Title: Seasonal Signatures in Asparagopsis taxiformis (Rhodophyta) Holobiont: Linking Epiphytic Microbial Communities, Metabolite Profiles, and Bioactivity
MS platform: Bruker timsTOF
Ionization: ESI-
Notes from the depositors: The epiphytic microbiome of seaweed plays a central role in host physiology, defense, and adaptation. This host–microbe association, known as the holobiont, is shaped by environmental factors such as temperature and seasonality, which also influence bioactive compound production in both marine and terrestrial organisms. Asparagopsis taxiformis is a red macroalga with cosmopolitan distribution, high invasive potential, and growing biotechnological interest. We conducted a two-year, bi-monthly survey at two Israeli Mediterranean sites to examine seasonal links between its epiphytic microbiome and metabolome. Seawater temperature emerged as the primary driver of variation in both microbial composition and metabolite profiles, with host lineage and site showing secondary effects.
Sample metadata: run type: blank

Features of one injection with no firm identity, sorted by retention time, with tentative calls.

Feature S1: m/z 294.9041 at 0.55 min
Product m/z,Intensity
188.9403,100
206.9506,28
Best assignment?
Reads as inorganic or metal-containing ion.

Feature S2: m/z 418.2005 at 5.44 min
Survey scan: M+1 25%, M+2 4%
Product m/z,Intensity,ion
110.0251,8,C5H4NO2-
118.0410,9,C6H4N3-
146.0724,8,C8H8N3-
163.0873,77,C9H11N2O-
188.0823,8,C10H10N3O-
190.0988,87,C10H12N3O-
199.0982,7,C11H11N4-
201.1129,17,
252.0916,9,C15H12N2O2-•
294.9049,11,
299.1531,8,
310.1344,11,
311.1345,9,
418.2004,100,precursor
Identity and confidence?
Likely formula C22H25N7O2 ([M-H]-, ion C22H24N7O2-).

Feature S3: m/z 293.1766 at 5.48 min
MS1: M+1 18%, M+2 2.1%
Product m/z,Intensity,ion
188.9409,3,
192.1167,4,
193.1210,3,
205.1254,2,
218.0955,3,
220.1477,56,C14H20O2-•
221.1552,100,C14H21O2- loss of C3H4O2
222.1585,16,
236.1062,61,C13H16O4-•
237.1085,9,
What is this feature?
[M-H]- of C17H26O4; a weak lead is CC(C)(C)C1=CC(O)(CCC(=O)O)C=C(C(C)(C)C)C1=O or something close to it.
Candidates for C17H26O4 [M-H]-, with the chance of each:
- CC(C)(C)C1=CC(O)(CCC(=O)O)C=C(C(C)(C)C)C1=O: 0.44
- 2-(3,5-ditert-butyl-4-hydroxyphenoxy)propanoic acid, CC(Oc1cc(C(C)(C)C)c(O)c(C(C)(C)C)c1)C(=O)O: 0.10
- something else: 0.46

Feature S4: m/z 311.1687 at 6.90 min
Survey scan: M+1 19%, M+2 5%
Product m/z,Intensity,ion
183.0116,19,C8H7O3S- loss of C9H20
188.9411,18,
311.1682,100,precursor
Best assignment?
Likely formula C17H28O3S ([M-H]-, ion C17H27O3S-). Class: Benzene and substituted derivatives.
Candidates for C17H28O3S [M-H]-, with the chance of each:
- 4-undecan-3-ylbenzenesulfonic acid, CCCCCCCCC(CC)c1ccc(S(=O)(=O)O)cc1: 0.14
- 4-undecylbenzenesulfonic acid, CCCCCCCCCCCc1ccc(S(=O)(=O)O)cc1: 0.11
- C11-LAS, CCCCCCC(CCCC)c1ccc(S(=O)(=O)O)cc1: 0.06
- 4-undecan-6-ylbenzenesulfonic acid, CCCCCC(CCCCC)c1ccc(S(=O)(=O)O)cc1: 0.04
- 4-undecan-4-ylbenzenesulfonic acid, CCCCCCCC(CCC)c1ccc(S(=O)(=O)O)cc1 (in silico): 0.03
- something else: 0.62

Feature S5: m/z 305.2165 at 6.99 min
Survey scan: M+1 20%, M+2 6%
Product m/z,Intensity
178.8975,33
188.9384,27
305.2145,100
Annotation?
Ion formula probably C16H33O3S-. This ion alone may not settle the call.

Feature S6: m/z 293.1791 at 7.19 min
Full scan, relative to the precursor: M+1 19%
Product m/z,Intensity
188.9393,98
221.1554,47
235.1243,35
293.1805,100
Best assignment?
The ion is C14H29O4S-. A better scan would help confirm this.

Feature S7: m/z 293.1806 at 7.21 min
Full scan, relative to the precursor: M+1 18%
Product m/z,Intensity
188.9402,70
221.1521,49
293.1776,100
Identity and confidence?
The ion is C14H29O4S-. A better scan would help confirm this. Much of the strong signal is not assigned to this ion.

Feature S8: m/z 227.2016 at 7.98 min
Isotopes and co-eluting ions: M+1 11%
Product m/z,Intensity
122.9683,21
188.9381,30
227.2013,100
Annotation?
Ion formula probably C14H27O2-.

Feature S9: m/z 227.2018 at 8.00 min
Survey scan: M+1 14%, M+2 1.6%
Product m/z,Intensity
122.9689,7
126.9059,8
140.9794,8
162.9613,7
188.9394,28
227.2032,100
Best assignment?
The ion is C14H27O2-.

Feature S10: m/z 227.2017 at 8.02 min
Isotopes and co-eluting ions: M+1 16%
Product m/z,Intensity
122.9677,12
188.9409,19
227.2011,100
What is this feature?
Ion formula probably C14H27O2-.

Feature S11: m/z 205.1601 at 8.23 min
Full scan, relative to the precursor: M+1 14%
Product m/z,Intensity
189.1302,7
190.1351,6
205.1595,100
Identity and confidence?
The ion is C14H21O-. A better scan would help confirm this.

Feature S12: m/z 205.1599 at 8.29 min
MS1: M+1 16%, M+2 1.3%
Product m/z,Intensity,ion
120.7497,1,
189.1283,3,C13H17O- loss of CH4
200.6648,1,
205.1598,100,precursor
Which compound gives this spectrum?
Likely formula C14H22O ([M-H]-, ion C14H21O-). Class: Benzene and substituted derivatives. A better scan would help confirm this.
Candidates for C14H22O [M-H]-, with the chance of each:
- 2,4-di-tert-Butylphenol, CC(C)(C)c1ccc(O)c(C(C)(C)C)c1: 0.30
- 2,6-Di-tert-butylphenol, CC(C)(C)c1cccc(C(C)(C)C)c1O: 0.17
- 2,5-Di-tert-butylphenol, CC(C)(C)c1ccc(C(C)(C)C)c(O)c1: 0.15
- 3,5-Di-tert-butylphenol, CC(C)(C)c1cc(O)cc(C(C)(C)C)c1: 0.07
- 3,4-ditert-butylphenol, CC(C)(C)c1ccc(O)cc1C(C)(C)C: 0.03
- something else: 0.28

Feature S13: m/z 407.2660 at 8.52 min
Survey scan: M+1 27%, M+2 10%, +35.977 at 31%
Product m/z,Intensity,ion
389.2549,100,C20H37O7- loss of H2O
390.2549,34,
407.2643,18,precursor
Which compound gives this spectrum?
Ion formula probably C20H39O8-. A better scan would help confirm this.

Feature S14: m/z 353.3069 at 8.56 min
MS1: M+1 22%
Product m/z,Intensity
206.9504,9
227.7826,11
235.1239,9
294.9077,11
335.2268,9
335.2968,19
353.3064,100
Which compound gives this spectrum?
The ion is C22H41O3-.

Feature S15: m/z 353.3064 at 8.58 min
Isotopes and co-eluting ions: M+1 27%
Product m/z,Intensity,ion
220.1434,10,
335.2952,13,C22H39O2- loss of H2O
353.3069,100,precursor
Annotation?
The ion is C22H41O3-. A better scan would help confirm this.

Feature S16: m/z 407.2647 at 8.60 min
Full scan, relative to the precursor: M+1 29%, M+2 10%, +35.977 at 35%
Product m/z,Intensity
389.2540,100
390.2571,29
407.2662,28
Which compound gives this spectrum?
Ion formula probably C24H39O3S-. A better scan would help confirm this.

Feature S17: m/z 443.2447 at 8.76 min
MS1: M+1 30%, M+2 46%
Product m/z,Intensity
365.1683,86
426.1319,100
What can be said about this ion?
The ion is C26H35O6-. A better scan would help confirm this. Much of the strong signal is not assigned to this ion.

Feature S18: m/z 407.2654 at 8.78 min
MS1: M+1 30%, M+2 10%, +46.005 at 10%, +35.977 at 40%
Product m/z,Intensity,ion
389.2549,100,C20H37O7- loss of H2O
390.2567,35,
407.2675,42,precursor
Annotation?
Ion formula probably C20H39O8-. A better scan would help confirm this.

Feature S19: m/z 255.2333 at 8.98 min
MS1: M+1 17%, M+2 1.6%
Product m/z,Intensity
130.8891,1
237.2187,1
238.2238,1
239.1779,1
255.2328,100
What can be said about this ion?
Ion formula probably C16H31O2-.

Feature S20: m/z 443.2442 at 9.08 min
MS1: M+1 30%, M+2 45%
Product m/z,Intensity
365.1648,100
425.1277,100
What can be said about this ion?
The ion is C26H35O6-. A better scan would help confirm this. Much of the strong signal is not assigned to this ion.

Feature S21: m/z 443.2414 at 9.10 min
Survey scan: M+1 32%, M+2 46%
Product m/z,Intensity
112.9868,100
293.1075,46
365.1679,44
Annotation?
Ion formula probably C20H40ClO8-. This ion alone may not settle the call.

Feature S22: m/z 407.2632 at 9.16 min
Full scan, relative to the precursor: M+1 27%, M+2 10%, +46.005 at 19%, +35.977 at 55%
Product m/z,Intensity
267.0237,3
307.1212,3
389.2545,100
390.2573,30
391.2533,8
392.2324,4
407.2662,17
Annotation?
Ion formula probably C24H39O3S-. A better scan would help confirm this.

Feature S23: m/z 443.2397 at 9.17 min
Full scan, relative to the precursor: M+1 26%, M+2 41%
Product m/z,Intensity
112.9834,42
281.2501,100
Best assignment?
Ion formula probably C24H40ClO3S-. This ion alone may not settle the call.

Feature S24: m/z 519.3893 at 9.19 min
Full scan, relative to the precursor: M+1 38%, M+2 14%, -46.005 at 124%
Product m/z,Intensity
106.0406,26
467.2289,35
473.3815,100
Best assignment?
The ion is C28H55O8-. A better scan would help confirm this.

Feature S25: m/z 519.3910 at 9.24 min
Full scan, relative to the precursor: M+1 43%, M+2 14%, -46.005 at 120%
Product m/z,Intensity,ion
112.9860,89,
473.3840,100,C27H53O6- loss of CH2O2
What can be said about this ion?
Ion formula probably C28H55O8-.

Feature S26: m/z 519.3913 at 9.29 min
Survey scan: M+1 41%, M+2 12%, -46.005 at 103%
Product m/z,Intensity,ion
473.3860,100,C27H53O6- loss of CH2O2
474.3846,33,
What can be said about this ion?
Ion formula probably C28H55O8-.

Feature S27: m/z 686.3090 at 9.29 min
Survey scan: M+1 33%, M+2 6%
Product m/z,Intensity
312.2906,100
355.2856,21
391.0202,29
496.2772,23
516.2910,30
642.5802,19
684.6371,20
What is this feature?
Ranked ion formulas (unconfirmed): C38H44N3O9- 0.22. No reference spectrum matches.

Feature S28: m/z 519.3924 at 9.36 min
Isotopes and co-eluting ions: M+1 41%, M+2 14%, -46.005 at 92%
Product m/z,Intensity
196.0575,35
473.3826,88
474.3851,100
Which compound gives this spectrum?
The ion is C28H55O8-. A better scan would help confirm this.

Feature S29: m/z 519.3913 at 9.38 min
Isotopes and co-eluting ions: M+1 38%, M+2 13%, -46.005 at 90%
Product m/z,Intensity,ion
178.9547,23,
473.3852,100,C27H53O6- loss of CH2O2
474.3906,48,
Identity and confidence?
Ion formula probably C28H55O8-.
